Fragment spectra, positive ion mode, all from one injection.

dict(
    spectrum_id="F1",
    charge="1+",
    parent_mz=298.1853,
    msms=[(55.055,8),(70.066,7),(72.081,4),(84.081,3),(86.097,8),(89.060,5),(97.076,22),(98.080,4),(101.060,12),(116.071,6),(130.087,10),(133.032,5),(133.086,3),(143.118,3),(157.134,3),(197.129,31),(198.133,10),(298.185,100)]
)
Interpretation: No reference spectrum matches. Formula: undetermined. By mass alone: 157.134 C8H17N2O+, 143.118 C7H15N2O+, 133.086 C6H13O3+, 130.087 C6H12NO2+, 116.071 C5H10NO2+, 101.060 C5H9O2+, 97.076 C5H9N2+, 89.060 C4H9O2+, 86.097 C5H12N+, 84.081 C5H10N+, 72.081 C4H10N+, 70.066 C4H8N+, 55.055 C4H7+. Possible markers: 89.060 (polyethylene glycol unit), 86.097 (leucine or isoleucine immonium), 70.066 (proline immonium). It comes off at 129 s.

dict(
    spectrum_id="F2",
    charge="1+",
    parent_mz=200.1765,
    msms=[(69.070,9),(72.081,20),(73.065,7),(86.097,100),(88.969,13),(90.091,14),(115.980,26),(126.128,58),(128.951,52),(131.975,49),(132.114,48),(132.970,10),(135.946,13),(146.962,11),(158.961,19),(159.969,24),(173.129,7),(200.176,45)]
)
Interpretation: Tentative composition C10H22N3O+. It comes off at 130 s.
Structure candidates for C10H21N3O [M+H]+, most likely first: CC(C)=CCN(CCCCO)C(=N)N (in silico): 0.12 | none of these: 0.88
Annotated peaks: 69.070 C5H9+ | 72.081 C4H10N+ | 73.065 C4H9O+ | 86.097 C5H12N+ | 90.091 C4H12NO+ | 126.128 C8H16N+ loss of C2H6N2O | 132.114 C5H14N3O+ loss of C5H8 | 200.176 precursor

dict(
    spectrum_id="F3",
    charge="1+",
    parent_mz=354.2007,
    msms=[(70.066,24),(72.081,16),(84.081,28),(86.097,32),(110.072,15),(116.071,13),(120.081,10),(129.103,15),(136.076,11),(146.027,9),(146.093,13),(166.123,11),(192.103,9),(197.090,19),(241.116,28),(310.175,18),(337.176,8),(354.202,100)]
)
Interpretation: Tentatively Val-Thr-Ile, CCC(C)C(NC(=O)C(NC(=O)C(N)C(C)C)C(C)O)C(=O)O or a related isomer (C15H29N3O5, [M+Na]+). Another ion of the same compound would help confirm this. It comes off at 130 s.
Annotated peaks: 70.066 C4H8N+ | 72.081 C4H10N+ | 84.081 C5H10N+ | 86.097 C5H12N+ | 110.072 C5H8N3+ | 116.071 C5H10NO2+ | 120.081 C8H10N+ | 129.103 C6H13N2O+ | 136.076 C8H10NO+ | 146.093 C5H12N3O2+ | 166.123 C10H16NO+ | 192.103 C11H14NO2+ | 197.090 C7H14N2NaO3+ | 241.116 C9H18N2NaO4+ | 310.175 C13H25N3NaO4+ loss of C2H4O | 354.202 precursor

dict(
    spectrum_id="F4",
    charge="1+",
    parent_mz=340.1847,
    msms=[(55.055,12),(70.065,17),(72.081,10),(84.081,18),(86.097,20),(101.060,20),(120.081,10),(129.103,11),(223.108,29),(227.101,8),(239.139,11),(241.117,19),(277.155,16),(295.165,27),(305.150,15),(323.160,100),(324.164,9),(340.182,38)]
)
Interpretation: C14H27N3NaO5+; most likely C14H27N3O5 as [M+Na]+. No structure assigned. It comes off at 131 s.
Annotated peaks: 55.055 C4H7+ | 70.065 C4H8N+ | 72.081 C4H10N+ | 84.081 C5H10N+ | 86.097 C5H12N+ | 101.060 C5H9O2+ | 120.081 C8H10N+ | 129.103 C6H13N2O+ | 223.108 C11H15N2O3+ | 227.101 C8H16N2NaO4+ | 239.139 C12H19N2O3+ | 241.117 C9H18N2NaO4+ loss of C5H9NO | 340.182 precursor

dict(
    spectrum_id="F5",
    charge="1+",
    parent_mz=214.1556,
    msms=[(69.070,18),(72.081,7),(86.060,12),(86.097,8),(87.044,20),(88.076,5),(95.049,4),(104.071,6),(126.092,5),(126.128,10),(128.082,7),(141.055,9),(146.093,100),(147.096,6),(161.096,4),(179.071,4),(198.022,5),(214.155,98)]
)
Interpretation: C10H20N3O2+; most likely C10H19N3O2 as [M+H]+. No structure assigned. It comes off at 131 s.
Structure candidates for C10H19N3O2 [M+H]+, most likely first: N-(3-carboxypropyl)-N-(3-methyl-2-butenyl) guanidine, CC(C)=CCN(CCCC(=O)O)C(=N)N: 0.19 | CC(C)=CCNC(N)=NCCCC(=O)O: 0.09 | CC(C)=CCOC(=O)CCCN=C(N)N (in silico): 0.08 | none of these: 0.64
Annotated peaks: 69.070 C5H9+ | 72.081 C4H10N+ | 86.060 C4H8NO+ | 86.097 C5H12N+ | 87.044 C4H7O2+ | 88.076 C4H10NO+ | 95.049 C6H7O+ | 104.071 C4H10NO2+ | 126.092 C7H12NO+ loss of C3H8N2O | 126.128 C8H16N+ loss of C2H4N2O2 | 128.082 C5H10N3O+ loss of C5H10O | 146.093 C5H12N3O2+ loss of C5H8 | 214.155 precursor

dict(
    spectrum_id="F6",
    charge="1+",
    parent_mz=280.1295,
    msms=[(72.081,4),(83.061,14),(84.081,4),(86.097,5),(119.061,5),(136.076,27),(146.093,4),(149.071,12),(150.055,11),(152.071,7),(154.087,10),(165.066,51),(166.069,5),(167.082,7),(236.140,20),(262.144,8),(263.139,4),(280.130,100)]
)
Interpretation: Tentative composition C13H18N3O4+. The call may need more than this one scan. It comes off at 133 s.
Structure candidates for C13H17N3O4 [M+H]+, most likely first: asparaginyl-phenylalanine, NC(=O)CC(N)C(=O)NC(Cc1ccccc1)C(=O)O: 0.26 | none of these: 0.74
Annotated peaks: 72.081 C4H10N+ | 83.061 C4H7N2+ | 84.081 C5H10N+ | 86.097 C5H12N+ | 119.061 C7H7N2+ | 136.076 C8H10NO+ | 146.093 C5H12N3O2+ | 149.071 C8H9N2O+ | 150.055 C8H8NO2+ | 152.071 C8H10NO2+ | 154.087 C8H12NO2+ | 165.066 C8H9N2O2+ | 167.082 C8H11N2O2+ | 236.140 C12H18N3O2+ loss of CO2 | 280.130 precursor

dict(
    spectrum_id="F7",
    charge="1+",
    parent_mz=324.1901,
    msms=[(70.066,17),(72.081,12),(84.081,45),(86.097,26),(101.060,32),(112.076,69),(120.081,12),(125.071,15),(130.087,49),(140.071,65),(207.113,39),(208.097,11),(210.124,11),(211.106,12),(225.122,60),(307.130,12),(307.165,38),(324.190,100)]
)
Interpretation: Tentative composition C14H27N3NaO4+. It comes off at 133 s.
Annotated peaks: 70.066 C4H8N+ | 72.081 C4H10N+ | 84.081 C5H10N+ | 86.097 C5H12N+ | 101.060 C5H9O2+ | 112.076 C6H10NO+ | 120.081 C8H10N+ | 125.071 C6H9N2O+ | 130.087 C6H12NO2+ | 140.071 C7H10NO2+ | 207.113 C11H15N2O2+ | 208.097 C11H14NO3+ | 210.124 C10H16N3O2+ | 211.106 C8H16N2NaO3+ | 225.122 C9H18N2NaO3+ loss of C5H9NO | 324.190 precursor

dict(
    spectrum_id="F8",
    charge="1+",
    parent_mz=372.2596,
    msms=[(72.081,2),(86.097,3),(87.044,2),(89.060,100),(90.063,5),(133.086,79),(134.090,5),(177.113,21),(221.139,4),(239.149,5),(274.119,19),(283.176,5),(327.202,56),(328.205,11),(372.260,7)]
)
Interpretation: C16H38NO8+; most likely C16H34O8 as [M+NH4]+. No structure assigned. It comes off at 134 s.
Structure candidates for C16H34O8 [M+NH4]+, most likely first: CCOCCOCCOCCOCCOCCOCCOCCO: 0.30 | CCC(O)COCCOCCOCCOCCOCCOCCO: 0.05 | none of these: 0.65
Annotated peaks: 89.060 C4H9O2+ | 133.086 C6H13O3+ | 177.113 C8H17O4+ | 239.149 C10H23O6+ | 283.176 C12H27O7+ loss of C4H11NO | 327.202 C14H31O8+ loss of C2H7N | 372.260 precursor

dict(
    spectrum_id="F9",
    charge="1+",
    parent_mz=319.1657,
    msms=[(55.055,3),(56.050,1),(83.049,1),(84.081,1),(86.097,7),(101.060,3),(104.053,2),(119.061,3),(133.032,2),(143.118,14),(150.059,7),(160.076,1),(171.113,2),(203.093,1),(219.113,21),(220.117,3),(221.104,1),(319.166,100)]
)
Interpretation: Tentative composition C17H23N2O4+. It comes off at 135 s.
Structure candidates for C17H23N2O4 [M]+, most likely first: O=C(O)CCCCn1c[n+](CCCCC(=O)O)c2ccccc21 (in silico): 0.15 | none of these: 0.85
Annotated peaks: 55.055 C4H7+ | 56.050 C3H6N+ | 83.049 C5H7O+ | 86.097 C5H12N+ | 101.060 C5H9O2+ | 119.061 C7H7N2+ | 143.118 C7H15N2O+ | 171.113 C8H15N2O2+ | 219.113 C12H15N2O2+ | 319.166 precursor

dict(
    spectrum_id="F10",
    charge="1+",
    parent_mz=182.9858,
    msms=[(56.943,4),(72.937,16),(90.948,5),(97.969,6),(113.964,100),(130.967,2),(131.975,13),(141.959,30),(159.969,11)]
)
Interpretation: Reads as inorganic or metal-containing ion. It comes off at 135 s.

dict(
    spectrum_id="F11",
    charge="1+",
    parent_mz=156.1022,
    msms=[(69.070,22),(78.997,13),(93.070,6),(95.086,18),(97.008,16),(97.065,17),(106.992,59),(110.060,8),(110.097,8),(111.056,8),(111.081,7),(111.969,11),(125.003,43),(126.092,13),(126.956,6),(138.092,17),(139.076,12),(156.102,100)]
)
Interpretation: C8H14NO2+; most likely C8H13NO2 as [M+H]+. No structure assigned. It comes off at 135 s.

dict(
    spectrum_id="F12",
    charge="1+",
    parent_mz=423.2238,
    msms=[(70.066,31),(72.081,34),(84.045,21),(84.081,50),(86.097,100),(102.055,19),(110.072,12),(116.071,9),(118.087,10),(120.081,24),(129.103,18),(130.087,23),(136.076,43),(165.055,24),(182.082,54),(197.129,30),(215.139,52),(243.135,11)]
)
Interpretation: Tentatively Gln-Leu-Tyr, CC(C)CC(NC(=O)C(N)CCC(N)=O)C(=O)NC(Cc1ccc(O)cc1)C(=O)O or a related isomer (C20H30N4O6, [M+H]+). Class: Polypeptides. It comes off at 137 s.
Annotated peaks: 70.066 C4H8N+ | 72.081 C4H10N+ | 84.045 C4H6NO+ | 84.081 C5H10N+ | 86.097 C5H12N+ | 102.055 C4H8NO2+ | 110.072 C5H8N3+ | 116.071 C5H10NO2+ | 118.087 C5H12NO2+ | 120.081 C8H10N+ | 129.103 C6H13N2O+ | 130.087 C6H12NO2+ | 136.076 C8H10NO+ | 165.055 C9H9O3+ | 182.082 C9H12NO3+ | 197.129 C10H17N2O2+ | 215.139 C10H19N2O3+ | 243.135 C11H19N2O4+

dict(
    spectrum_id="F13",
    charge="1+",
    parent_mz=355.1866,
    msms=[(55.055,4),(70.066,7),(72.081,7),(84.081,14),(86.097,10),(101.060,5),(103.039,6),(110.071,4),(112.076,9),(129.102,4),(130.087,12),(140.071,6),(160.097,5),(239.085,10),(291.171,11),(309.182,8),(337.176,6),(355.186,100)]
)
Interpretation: Tentative composition C17H27N2O6+. This scan alone may not settle the call. It comes off at 137 s.
Annotated peaks: 55.055 C4H7+ | 70.066 C4H8N+ | 72.081 C4H10N+ | 84.081 C5H10N+ | 86.097 C5H12N+ | 101.060 C5H9O2+ | 103.039 C4H7O3+ | 112.076 C6H10NO+ | 129.102 C6H13N2O+ | 130.087 C6H12NO2+ | 140.071 C7H10NO2+ | 160.097 C7H14NO3+ | 291.171 C16H23N2O3+ loss of CH2O2 + H2O | 309.182 C16H25N2O4+ loss of CH2O2 | 337.176 C17H25N2O5+ loss of H2O | 355.186 precursor

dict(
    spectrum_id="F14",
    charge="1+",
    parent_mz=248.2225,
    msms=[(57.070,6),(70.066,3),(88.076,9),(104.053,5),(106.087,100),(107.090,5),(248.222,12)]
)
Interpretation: C13H30NO3+; most likely C13H29NO3 as [M+H]+. No structure assigned. It comes off at 138 s.
Annotated peaks: 57.070 C4H9+ | 88.076 C4H10NO+ | 106.087 C4H12NO2+ | 248.222 precursor

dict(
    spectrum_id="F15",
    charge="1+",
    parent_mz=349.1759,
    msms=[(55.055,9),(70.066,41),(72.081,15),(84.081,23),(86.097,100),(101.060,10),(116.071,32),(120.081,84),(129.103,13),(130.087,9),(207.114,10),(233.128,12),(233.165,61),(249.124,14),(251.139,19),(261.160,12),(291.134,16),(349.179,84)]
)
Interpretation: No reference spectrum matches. Ranked ion formulas (unconfirmed): C18H25N2O5+, score 0.48. By mass alone: 130.087 C6H12NO2+, 129.103 C6H13N2O+, 120.081 C8H10N+, 116.071 C5H10NO2+, 101.060 C5H9O2+, 86.097 C5H12N+, 84.081 C5H10N+, 72.081 C4H10N+, 70.066 C4H8N+, 55.055 C4H7+. Possible markers: 120.081 (phenylalanine immonium), 86.097 (leucine or isoleucine immonium), 84.081 (lysine or pipecolate immonium). It comes off at 139 s.

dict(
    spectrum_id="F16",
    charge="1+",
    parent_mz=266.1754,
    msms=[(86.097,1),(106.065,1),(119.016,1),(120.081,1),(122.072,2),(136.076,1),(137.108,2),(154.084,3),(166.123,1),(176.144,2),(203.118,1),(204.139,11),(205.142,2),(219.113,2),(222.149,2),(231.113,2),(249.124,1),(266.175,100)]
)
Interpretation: Tentative composition C15H24NO3+. Another ion of the same compound would help confirm this. It comes off at 140 s.
Annotated peaks: 86.097 C5H12N+ | 106.065 C7H8N+ | 120.081 C8H10N+ | 136.076 C8H10NO+ | 166.123 C10H16NO+ | 176.144 C12H18N+ loss of C3H6O3 | 204.139 C13H18NO+ loss of C2H6O2 | 222.149 C13H20NO2+ loss of C2H4O | 266.175 precursor

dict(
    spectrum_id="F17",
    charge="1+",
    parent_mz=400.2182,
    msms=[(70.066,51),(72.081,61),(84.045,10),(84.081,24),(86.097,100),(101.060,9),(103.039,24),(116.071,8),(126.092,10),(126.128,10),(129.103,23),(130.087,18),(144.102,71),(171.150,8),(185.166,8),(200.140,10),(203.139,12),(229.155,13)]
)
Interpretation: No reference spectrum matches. Formula: undetermined. By mass alone: 171.150 C9H19N2O+, 144.102 C7H14NO2+, 130.087 C6H12NO2+, 129.103 C6H13N2O+, 126.128 C8H16N+, 126.092 C7H12NO+, 116.071 C5H10NO2+, 103.039 C4H7O3+, 101.060 C5H9O2+, 86.097 C5H12N+, 84.081 C5H10N+, 84.045 C4H6NO+, 72.081 C4H10N+, 70.066 C4H8N+. Possible markers: 86.097 (leucine or isoleucine immonium), 84.081 (lysine or pipecolate immonium), 70.066 (proline immonium). It comes off at 140 s.

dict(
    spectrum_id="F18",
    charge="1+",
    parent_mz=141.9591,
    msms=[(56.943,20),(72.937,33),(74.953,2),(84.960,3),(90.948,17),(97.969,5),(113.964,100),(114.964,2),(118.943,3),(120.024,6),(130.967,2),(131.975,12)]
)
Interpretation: Reads as inorganic or metal-containing ion. It comes off at 141 s.

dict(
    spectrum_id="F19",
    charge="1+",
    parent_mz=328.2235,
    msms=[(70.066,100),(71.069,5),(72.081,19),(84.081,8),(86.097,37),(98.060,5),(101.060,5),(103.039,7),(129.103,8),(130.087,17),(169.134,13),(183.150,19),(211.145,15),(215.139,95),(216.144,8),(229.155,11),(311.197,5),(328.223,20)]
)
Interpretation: Tentatively CCC(C)C(NC(=O)C1CCCN1C(=O)C(N)C(C)C)C(=O)O or a related isomer (C16H29N3O4, [M+H]+). It comes off at 141 s.
Structure candidates for C16H29N3O4 [M+H]+, most likely first: Ile-Pro-Val, CCC(C)C(N)C(=O)N1CCCC1C(=O)NC(C(=O)O)C(C)C: 0.28 | Leu-Pro-Val, CC(C)CC(N)C(=O)N1CCCC1C(=O)NC(C(=O)O)C(C)C: 0.10 | CCC(C)C(NC(=O)C1CCCN1C(=O)C(N)C(C)C)C(=O)O: 0.03 | none of these: 0.59
Annotated peaks: 70.066 C4H8N+ | 72.081 C4H10N+ | 84.081 C5H10N+ | 86.097 C5H12N+ | 98.060 C5H8NO+ | 101.060 C5H9O2+ | 103.039 C4H7O3+ | 129.103 C6H13N2O+ | 130.087 C6H12NO2+ | 169.134 C9H17N2O+ | 183.150 C10H19N2O+ | 211.145 C11H19N2O2+ | 215.139 C10H19N2O3+ | 229.155 C11H21N2O3+ loss of C5H9NO | 311.197 C16H27N2O4+ loss of NH3 | 328.223 precursor

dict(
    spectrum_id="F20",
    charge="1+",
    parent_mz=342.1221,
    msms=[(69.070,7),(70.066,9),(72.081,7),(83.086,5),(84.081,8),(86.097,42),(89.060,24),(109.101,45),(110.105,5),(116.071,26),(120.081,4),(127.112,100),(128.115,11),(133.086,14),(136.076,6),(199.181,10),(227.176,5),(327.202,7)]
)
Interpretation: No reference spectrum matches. Ranked ion formulas (unconfirmed): C12H24NO8S+, score 0.56. Assuming C12H24NO8S+: peaks explained: 136.076 C8H10NO+, 133.086 C6H13O3+, 127.112 C8H15O+, 116.071 C5H10NO2+, 109.101 C8H13+, 89.060 C4H9O2+, 86.097 C5H12N+, 84.081 C5H10N+, 83.086 C6H11+, 72.081 C4H10N+, 70.066 C4H8N+, 69.070 C5H9+. It comes off at 142 s.

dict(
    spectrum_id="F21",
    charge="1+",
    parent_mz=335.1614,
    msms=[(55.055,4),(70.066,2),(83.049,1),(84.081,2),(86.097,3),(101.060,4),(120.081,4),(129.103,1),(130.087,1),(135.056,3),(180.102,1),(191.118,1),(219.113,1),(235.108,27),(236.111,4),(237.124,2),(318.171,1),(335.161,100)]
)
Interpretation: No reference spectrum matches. Ranked ion formulas (unconfirmed): C17H23N2O5+, score 0.66. The first would be C17H22N2O5 as [M+H]+. Assuming C17H23N2O5+: fragments: 237.124 C12H17N2O3+, 235.108 C12H15N2O3+, 191.118 C11H15N2O+, 180.102 C10H14NO2+, 135.056 C7H7N2O+, 120.081 C8H10N+, 101.060 C5H9O2+, 86.097 C5H12N+, 84.081 C5H10N+, 83.049 C5H7O+, 70.066 C4H8N+, 55.055 C4H7+. It comes off at 144 s.

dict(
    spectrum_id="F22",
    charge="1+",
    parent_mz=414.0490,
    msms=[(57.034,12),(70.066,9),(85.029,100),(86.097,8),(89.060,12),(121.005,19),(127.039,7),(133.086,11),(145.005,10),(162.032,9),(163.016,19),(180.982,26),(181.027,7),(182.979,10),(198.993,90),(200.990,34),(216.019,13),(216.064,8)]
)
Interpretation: [M+NH4]+ of C12H19Cl3O8; probably Sucralose, OCC1OC(OC2(CCl)OC(CCl)C(O)C2O)C(O)C(O)C1Cl or a near isomer. It comes off at 144 s.
Structure candidates for C12H19Cl3O8 [M+NH4]+, most likely first: Sucralose, OCC1OC(OC2(CCl)OC(CCl)C(O)C2O)C(O)C(O)C1Cl: 0.46 | OCC1OC(CCl)(OC2OC(CCl)C(Cl)C(O)C2O)C(O)C1O: 0.08 | OC1C(CCl)OC(OC2(CCl)OC(CCl)C(O)C2O)C(O)C1O: 0.06 | OCC1(OC2OC(CCl)C(Cl)C(O)C2O)OC(CCl)C(O)C1O: 0.05 | none of these: 0.35
Annotated peaks: 57.034 C3H5O+ | 85.029 C4H5O2+ | 89.060 C4H9O2+ | 121.005 C4H6ClO2+ | 127.039 C6H7O3+ | 133.086 C6H13O3+ | 145.005 C6H6ClO2+ | 162.032 C6H9ClNO2+ | 163.016 C6H8ClO3+ | 180.982 C6H7Cl2O2+ | 181.027 C6H10ClO4+ | 198.993 C6H9Cl2O3+ | 216.019 C6H12Cl2NO3+ | 216.064 C6H15ClNO5+

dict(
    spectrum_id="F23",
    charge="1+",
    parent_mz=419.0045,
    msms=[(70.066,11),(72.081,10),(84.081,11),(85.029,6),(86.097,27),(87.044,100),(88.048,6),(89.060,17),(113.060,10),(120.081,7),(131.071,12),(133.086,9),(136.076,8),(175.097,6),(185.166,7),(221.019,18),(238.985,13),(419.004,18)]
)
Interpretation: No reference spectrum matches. Formula: undetermined. By mass alone: 136.076 C8H10NO+, 133.086 C6H13O3+, 131.071 C6H11O3+, 120.081 C8H10N+, 113.060 C6H9O2+, 89.060 C4H9O2+, 87.044 C4H7O2+, 86.097 C5H12N+, 85.029 C4H5O2+, 84.081 C5H10N+, 72.081 C4H10N+, 70.066 C4H8N+. Possible markers: 89.060 (polyethylene glycol unit), 86.097 (leucine or isoleucine immonium). It comes off at 146 s.

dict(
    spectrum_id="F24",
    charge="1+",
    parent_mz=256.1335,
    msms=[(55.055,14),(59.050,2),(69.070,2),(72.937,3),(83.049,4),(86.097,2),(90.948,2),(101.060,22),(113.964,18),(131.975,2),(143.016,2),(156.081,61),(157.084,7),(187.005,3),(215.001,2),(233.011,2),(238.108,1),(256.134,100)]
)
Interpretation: C16H18NO2+; most likely C16H18NO2 as [M]+. No structure assigned. It comes off at 147 s.
Structure candidates for C16H18NO2 [M]+, most likely first: O=C(O)CCCC[n+]1ccc(-c2ccccc2)cc1 (in silico): 0.18 | O=C(O)CCCC[n+]1cccc(-c2ccccc2)c1 (in silico): 0.03 | none of these: 0.79
Annotated peaks: 55.055 C4H7+ | 83.049 C5H7O+ | 101.060 C5H9O2+ | 156.081 C11H10N+ | 256.134 precursor

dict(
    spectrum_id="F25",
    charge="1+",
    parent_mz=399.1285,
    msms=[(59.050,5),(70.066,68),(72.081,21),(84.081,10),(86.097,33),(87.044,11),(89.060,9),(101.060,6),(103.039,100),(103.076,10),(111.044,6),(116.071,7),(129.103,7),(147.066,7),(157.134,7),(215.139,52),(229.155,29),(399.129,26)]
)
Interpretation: [M+Na]+ of C17H20N4O6, probably Riboflavin, Cc1cc2nc3c(=O)[nH]c(=O)nc-3n(CC(O)C(O)C(O)CO)c2cc1C. Another ion of the same compound would help confirm this. It comes off at 147 s.
Annotated peaks: 59.050 C3H7O+ | 70.066 C4H8N+ | 72.081 C4H10N+ | 84.081 C5H10N+ | 86.097 C5H12N+ | 87.044 C4H7O2+ | 89.060 C4H9O2+ | 101.060 C5H9O2+ | 103.039 C4H7O3+ | 103.076 C5H11O2+ | 111.044 C6H7O2+ | 116.071 C5H10NO2+ | 129.103 C6H13N2O+ | 147.066 C6H11O4+ | 399.129 precursor

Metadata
Sample origin: Homo sapiens
Instrument: Q Exactive
Treatment: vegan diet
Material: feces
Material form: aqueous
Extract: methanol-water (1:1)
Method: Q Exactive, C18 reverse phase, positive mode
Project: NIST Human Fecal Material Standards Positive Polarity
